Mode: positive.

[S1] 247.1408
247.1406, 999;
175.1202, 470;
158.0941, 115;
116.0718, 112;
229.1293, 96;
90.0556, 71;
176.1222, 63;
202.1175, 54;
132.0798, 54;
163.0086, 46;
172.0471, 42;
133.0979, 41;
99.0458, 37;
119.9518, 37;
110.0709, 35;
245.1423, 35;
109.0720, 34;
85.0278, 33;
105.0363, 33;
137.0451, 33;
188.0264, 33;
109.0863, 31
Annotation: Peaks explained: 175.1202 C6H15N4O2+, 158.0941 C6H12N3O2+. Tentative composition C9H19N4O4+. Class: Carboxylic acids and derivatives. Observed at 209 s.

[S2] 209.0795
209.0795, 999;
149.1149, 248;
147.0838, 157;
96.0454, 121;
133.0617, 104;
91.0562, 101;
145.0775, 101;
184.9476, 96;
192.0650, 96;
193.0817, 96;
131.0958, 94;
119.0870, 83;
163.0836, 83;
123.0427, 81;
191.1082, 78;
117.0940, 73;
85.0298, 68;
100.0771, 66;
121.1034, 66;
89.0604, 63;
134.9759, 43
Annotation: Low-mass fragments fit 145.0775 C9H9N2+, 100.0771 C5H10NO+, 89.0604 C4H9O2+, 85.0298 C4H5O2+. Formula: undetermined. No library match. Observed at 209 s.

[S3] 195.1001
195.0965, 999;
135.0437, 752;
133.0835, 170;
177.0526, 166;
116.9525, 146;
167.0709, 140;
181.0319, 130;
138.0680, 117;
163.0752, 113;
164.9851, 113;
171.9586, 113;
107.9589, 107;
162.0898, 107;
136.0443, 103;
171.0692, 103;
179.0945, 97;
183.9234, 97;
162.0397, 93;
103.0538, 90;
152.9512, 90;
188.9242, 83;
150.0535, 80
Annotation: Precursor loses C2H4 to 167.0709, CH4O to 163.0752. Formula: undetermined. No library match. Observed at 209 s.

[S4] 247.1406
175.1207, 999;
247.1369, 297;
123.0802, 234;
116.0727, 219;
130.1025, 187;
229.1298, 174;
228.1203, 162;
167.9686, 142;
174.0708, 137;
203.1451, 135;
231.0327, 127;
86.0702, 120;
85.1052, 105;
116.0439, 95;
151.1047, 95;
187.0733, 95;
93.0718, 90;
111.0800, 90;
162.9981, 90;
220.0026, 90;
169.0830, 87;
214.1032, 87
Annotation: Candidate ion formulas, none certain: C9H19N4O4+ (27% of fragment height). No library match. Observed at 211 s.

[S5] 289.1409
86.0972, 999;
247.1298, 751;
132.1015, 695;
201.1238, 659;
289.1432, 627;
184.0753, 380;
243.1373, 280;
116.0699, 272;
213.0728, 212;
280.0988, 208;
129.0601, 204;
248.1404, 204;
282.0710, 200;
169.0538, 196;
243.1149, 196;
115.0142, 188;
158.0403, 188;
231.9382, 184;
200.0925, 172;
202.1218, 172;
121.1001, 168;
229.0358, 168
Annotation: Precursor loses CH2O2 to 243.1373. Low-mass fragments fit 86.0972 C5H12N+. Formula: undetermined. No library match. Observed at 212 s.

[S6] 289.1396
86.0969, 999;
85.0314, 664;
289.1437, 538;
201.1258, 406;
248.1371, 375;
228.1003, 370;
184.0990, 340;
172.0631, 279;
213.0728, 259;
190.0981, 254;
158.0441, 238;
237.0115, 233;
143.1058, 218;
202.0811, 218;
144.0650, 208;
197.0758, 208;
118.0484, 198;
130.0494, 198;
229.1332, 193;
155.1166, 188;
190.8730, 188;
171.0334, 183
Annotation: Low-mass fragments fit 86.0969 C5H12N+. Formula: undetermined. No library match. Observed at 214 s.

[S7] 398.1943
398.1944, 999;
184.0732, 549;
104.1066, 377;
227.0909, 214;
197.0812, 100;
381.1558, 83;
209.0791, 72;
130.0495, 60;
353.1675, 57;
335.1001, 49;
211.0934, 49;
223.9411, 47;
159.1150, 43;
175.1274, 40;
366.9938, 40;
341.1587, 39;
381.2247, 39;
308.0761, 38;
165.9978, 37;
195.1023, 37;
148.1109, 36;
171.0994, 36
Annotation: Composition C16H33NO8P+; not identified further. This scan alone may not settle the call. Observed at 215 s.

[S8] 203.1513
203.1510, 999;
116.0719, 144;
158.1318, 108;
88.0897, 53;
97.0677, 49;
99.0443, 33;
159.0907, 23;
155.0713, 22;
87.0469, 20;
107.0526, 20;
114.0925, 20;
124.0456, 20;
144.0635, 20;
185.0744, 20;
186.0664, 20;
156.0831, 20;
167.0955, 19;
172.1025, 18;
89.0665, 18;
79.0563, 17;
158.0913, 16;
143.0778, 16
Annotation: Precursor loses CH3NO to 158.1318. Tentative composition C8H19N4O2+. This scan alone may not settle the call. Observed at 216 s.

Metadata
Species: Mus musculus
Instrument: maXis 4G
Study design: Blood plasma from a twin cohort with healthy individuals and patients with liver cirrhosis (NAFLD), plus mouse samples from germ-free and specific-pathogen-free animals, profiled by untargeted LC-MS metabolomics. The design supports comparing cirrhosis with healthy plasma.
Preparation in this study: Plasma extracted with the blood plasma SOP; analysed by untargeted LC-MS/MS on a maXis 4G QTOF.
Group: germ-free mouse
Study: Nobel twin study blood plasma
Accession: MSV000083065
